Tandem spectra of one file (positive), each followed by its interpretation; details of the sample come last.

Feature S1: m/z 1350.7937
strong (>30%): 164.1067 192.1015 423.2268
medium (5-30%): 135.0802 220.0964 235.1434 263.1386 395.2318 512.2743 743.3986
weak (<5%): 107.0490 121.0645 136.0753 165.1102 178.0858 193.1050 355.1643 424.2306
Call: By mass alone: 164.1067 C10H14NO+, 135.0802 C9H11O+. No formula scored well. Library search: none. Retention 6.0 min.

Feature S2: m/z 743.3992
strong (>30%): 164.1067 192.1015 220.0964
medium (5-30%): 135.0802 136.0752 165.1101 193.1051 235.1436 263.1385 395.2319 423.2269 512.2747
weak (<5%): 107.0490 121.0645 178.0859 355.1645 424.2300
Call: Ion formula probably C42H55N4O8+. Retention 6.0 min.
Peak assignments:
512.2747 C28H38N3O6+
423.2269 C25H31N2O4+
395.2319 C24H31N2O3+
263.1385 C14H19N2O3+
235.1436 C13H19N2O2+
220.0964 C12H14NO3+
192.1015 C11H14NO2+
178.0859 C10H12NO2+
164.1067 C10H14NO+
136.0752 C8H10NO+
135.0802 C9H11O+
107.0490 C7H7O+

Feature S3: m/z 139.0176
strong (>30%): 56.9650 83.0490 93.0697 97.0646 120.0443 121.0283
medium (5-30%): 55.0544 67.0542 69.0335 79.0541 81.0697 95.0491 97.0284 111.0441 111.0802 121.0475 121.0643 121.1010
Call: By mass alone: 55.0544 C4H7+. No formula scored well. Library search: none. Retention 6.0 min.

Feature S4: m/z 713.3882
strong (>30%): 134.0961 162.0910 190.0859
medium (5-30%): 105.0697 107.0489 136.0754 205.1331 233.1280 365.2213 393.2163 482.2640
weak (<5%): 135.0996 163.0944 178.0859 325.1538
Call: Ion formula probably C41H53N4O7+. Retention 6.0 min.
Peak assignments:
482.2640 C27H36N3O5+
393.2163 C24H29N2O3+
365.2213 C23H29N2O2+
325.1538 C19H21N2O3+
233.1280 C13H17N2O2+
205.1331 C12H17N2O+
190.0859 C11H12NO2+
162.0910 C10H12NO+
136.0754 C8H10NO+
134.0961 C9H12N+
107.0489 C7H7O+
105.0697 C8H9+

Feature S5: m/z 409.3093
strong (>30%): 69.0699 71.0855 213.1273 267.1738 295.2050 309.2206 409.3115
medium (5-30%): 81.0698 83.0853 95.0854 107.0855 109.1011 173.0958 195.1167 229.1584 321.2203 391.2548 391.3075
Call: Ion formula probably C28H41O2+. A better scan would help confirm this. Retention 6.0 min.
Peak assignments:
409.3115 precursor
321.2203 C23H29O+ (C5H12O lost)
309.2206 C22H29O+ (C6H12O lost)
295.2050 C21H27O+ (C7H14O lost)
267.1738 C19H23O+ (C9H18O lost)
229.1584 C16H21O+ (C12H20O lost)
213.1273 C15H17O+ (C13H24O lost)
195.1167 C15H15+
173.0958 C12H13O+
109.1011 C8H13+
107.0855 C8H11+
95.0854 C7H11+
83.0853 C6H11+
81.0698 C6H9+
71.0855 C5H11+
69.0699 C5H9+

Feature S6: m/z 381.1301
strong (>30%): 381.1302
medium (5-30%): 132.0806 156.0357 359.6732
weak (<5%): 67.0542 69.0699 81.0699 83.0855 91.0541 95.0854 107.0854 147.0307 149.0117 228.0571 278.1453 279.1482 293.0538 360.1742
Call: Ion formula probably C20H22NaO6+. A better scan would help confirm this. Retention 6.0 min.

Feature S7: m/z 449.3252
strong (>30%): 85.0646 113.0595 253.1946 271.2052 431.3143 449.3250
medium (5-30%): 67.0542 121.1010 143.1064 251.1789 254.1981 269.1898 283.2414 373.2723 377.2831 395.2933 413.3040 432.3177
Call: Ion formula probably C27H45O5+. Retention 6.1 min.
Peak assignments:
449.3250 precursor
431.3143 C27H43O4+ (H2O lost)
413.3040 C27H41O3+ (2 H2O lost)
395.2933 C27H39O2+ (3 H2O lost)
377.2831 C27H37O+ (H8O4 lost)
373.2723 C24H37O3+ (C3H8O2 lost)
283.2414 C21H31+ (C6H14O5 lost)
271.2052 C19H27O+ (C8H18O4 lost)
143.1064 C8H15O2+
121.1010 C9H13+
113.0595 C6H9O2+
85.0646 C5H9O+
67.0542 C5H7+

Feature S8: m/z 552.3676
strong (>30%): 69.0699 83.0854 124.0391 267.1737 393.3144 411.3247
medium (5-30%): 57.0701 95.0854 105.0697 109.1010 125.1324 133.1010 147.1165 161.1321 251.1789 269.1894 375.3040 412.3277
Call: Ranked ion formulas (unconfirmed): C34H50NO5+, score 0.83. Assuming C34H50NO5+: fragment formulas: 411.3247 C28H43O2+, 393.3144 C28H41O+, 375.3040 C28H39+, 269.1894 C19H25O+, 267.1737 C19H23O+, 251.1789 C19H23+, 161.1321 C12H17+, 147.1165 C11H15+, 133.1010 C10H13+, 125.1324 C9H17+, 124.0391 C6H6NO2+, 109.1010 C8H13+, 105.0697 C8H9+, 95.0854 C7H11+, 83.0854 C6H11+, 69.0699 C5H9+, 57.0701 C4H9+. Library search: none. Retention 6.1 min.

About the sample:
Organism or sample type: Alternaria
Mass spectrometer: Q Exactive
Time: 3 weeks
Material: fungal culture extract
Extract: ethyl acetate
Method: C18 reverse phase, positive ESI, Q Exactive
Title: Chemical and Genetic Fungal Diversity
Keywords: LCMS, ALTERNARIA
